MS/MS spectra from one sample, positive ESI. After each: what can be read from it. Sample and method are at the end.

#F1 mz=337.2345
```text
337.2342(1.000) C18H34NaO4+ (precursor)
240.9664(0.063)
76.0392(0.061)
81.0698(0.053) C6H9+
95.0854(0.051) C7H11+
217.1221(0.050)
107.0854(0.031) C8H11+
121.1012(0.031)
93.0698(0.031) C7H9+
109.1011(0.028) C8H13+
135.1165(0.028) C10H15+
67.0542(0.027) C5H7+
137.0597(0.024) C8H9O2+
109.0645(0.023) C7H9O+
261.2205(0.022) C18H29O+ (H5NaO3 lost)
79.0541(0.020) C6H7+
149.1321(0.020) C11H17+ (C7H17NaO4 lost)
133.1011(0.019) C10H13+
69.0699(0.019) C5H9+
218.1255(0.019)
226.9510(0.019)
105.0696(0.018) C8H9+
119.0853(0.018) C9H11+
123.1164(0.018) C9H15+
147.1168(0.017) C11H15+ (C7H19NaO4 lost)
319.2261(0.017)
161.1323(0.017) C12H17+ (C6H17NaO4 lost)
62.0602(0.014)
```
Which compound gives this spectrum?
Best ion formula, uncertain: C18H34NaO4+. This ion alone may not settle the call. RT 337 s.

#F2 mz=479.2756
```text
479.2762(1.000) C28H40NaO5+ (precursor)
209.1169(0.254) C12H17O3+
135.0802(0.234) C9H11O+
329.1715(0.209) C18H26NaO4+ (C10H14O lost)
210.1205(0.192)
150.0548(0.159)
136.0838(0.109)
330.1750(0.082)
132.0442(0.070)
173.0959(0.045) C12H13O+
174.0995(0.033)
81.0698(0.028) C6H9+
295.2267(0.028) C18H31O3+ (C10H9NaO2 lost)
95.0854(0.028) C7H11+
211.1227(0.025)
93.0697(0.022) C7H9+
313.2373(0.022) C18H33O4+ (C10H7NaO lost)
437.1943(0.021)
83.0855(0.019) C6H11+
341.1723(0.019) C19H26NaO4+ (C9H14O lost)
331.1846(0.017)
137.0595(0.017) C8H9O2+
71.0492(0.017) C4H7O+
69.0697(0.016) C5H9+
107.0854(0.016) C8H11+
121.1009(0.016)
70.0762(0.015)
153.0890(0.015) C7H14NaO2+
```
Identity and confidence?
Best ion formula, uncertain: C28H40NaO5+. This ion alone may not settle the call. RT 338 s.

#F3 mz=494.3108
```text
209.1169(1.000) C12H17O3+ (*C(C)(C)c1ccc(OCC(O)CO)cc1)
135.0802(0.428) C9H11O+
173.0959(0.128) C12H13O+
210.1203(0.068)
```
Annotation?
[M+NH4]+ of C27H40O7, probably CCCCOCCOCC(O)COc1ccc(C(C)(C)c2ccc(OCC(O)CO)cc2)cc1. Class: Benzene and substituted derivatives. RT 338 s.
Structure candidates for C27H40O7 [M+NH4]+, most likely first: CCCCOCCOCC(O)COc1ccc(C(C)(C)c2ccc(OCC(O)CO)cc2)cc1 (0.78); something else (0.22)

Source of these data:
Species: Alternaria
Acquired on: Q Exactive
Preparation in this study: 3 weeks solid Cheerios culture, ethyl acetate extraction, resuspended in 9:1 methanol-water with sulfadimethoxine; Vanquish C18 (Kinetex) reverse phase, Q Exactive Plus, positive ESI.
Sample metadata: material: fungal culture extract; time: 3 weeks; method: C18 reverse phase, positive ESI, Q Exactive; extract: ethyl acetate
Dataset: Chemical and Genetic Fungal Diversity
